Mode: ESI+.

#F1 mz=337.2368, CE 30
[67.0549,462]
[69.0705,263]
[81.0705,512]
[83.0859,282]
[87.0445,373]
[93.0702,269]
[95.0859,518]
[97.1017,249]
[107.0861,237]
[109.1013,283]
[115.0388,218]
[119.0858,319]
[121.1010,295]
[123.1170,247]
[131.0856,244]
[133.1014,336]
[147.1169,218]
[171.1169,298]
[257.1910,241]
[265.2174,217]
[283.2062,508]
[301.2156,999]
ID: Ion C20H33O4+, likely [M+H]+ of C20H32O4; structure open. tR 711 s.
Structure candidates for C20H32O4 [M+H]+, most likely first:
- PGB1, CCCCCC(O)C=CC1=C(CCCCCCC(=O)O)C(=O)CC1, p=0.15
- something else, p=0.85
Annotated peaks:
- 67.0549 C5H7+
- 69.0705 C5H9+
- 81.0705 C6H9+
- 83.0859 C6H11+
- 87.0445 C4H7O2+
- 93.0702 C7H9+
- 95.0859 C7H11+
- 97.1017 C7H13+
- 107.0861 C8H11+
- 109.1013 C8H13+
- 115.0388 C5H7O3+
- 119.0858 C9H11+
- 121.1010 C9H13+
- 123.1170 C9H15+
- 131.0856 C10H11+
- 133.1014 C10H13+
- 147.1169 C11H15+
- 171.1169 C13H15+
- 257.1910 C18H25O+ (C2H8O3 lost)
- 265.2174 C17H29O2+ (C3H4O2 lost)
- 283.2062 C20H27O+ (3 H2O lost)

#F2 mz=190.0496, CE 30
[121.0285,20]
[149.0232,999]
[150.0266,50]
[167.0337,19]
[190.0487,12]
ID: Ion formula probably C10H8NO3+. tR 710 s.
Annotated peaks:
- 149.0232 C8H5O3+ (C2H3N lost)
- 190.0487 C10H8NO3+ (precursor)

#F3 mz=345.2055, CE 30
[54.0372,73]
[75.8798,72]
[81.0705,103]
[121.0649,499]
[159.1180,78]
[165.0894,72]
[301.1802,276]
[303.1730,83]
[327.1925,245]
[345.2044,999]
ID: By mass alone: 121.0649 C8H9O+, 81.0705 C6H9+. tR 711 s.

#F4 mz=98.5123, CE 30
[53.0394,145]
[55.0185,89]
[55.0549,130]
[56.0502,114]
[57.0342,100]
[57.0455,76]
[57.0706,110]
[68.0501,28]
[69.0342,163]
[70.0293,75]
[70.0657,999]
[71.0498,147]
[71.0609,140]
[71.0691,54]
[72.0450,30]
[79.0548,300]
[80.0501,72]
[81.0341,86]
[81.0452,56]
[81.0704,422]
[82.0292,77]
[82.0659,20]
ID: Unknown. tR 711 s.

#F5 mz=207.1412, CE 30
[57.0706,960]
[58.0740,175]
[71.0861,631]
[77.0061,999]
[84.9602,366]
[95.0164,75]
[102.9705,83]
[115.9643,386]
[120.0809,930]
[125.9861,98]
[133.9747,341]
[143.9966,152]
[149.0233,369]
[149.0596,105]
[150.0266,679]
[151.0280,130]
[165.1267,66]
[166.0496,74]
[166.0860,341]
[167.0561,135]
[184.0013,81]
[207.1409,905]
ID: By mass alone: 71.0861 C5H11+. tR 710 s.

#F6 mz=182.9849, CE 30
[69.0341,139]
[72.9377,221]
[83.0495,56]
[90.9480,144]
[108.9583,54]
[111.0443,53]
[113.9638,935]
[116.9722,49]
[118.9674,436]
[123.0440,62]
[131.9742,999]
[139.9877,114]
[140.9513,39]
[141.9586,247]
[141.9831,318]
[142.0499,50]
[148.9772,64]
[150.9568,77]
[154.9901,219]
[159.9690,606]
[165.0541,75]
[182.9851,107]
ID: Reads as inorganic or metal-containing ion. tR 710 s.

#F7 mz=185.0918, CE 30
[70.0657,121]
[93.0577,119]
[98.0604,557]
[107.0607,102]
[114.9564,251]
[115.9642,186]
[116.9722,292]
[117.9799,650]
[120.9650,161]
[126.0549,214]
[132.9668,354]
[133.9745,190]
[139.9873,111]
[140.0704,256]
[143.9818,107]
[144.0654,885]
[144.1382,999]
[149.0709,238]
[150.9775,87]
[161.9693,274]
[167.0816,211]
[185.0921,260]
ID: Ion formula probably C8H13N2O3+. The spectrum may be mixed. tR 710 s.

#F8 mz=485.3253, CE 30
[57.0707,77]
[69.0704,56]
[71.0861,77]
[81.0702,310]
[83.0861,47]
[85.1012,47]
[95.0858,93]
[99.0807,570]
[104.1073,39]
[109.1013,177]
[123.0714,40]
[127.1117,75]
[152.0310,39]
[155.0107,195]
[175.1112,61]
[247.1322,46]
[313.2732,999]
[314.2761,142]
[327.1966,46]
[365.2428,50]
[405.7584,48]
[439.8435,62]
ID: The ion is C30H45O5+. A better scan would help confirm this. tR 709 s.

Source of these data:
Species: Mus musculus
MS platform: Thermo Q Exactive Orbitrap
Sample: treatment: sham surgery; time: day 21 after surgery; material: kidney; method: positive mode; strain: C57BL/6
Dataset: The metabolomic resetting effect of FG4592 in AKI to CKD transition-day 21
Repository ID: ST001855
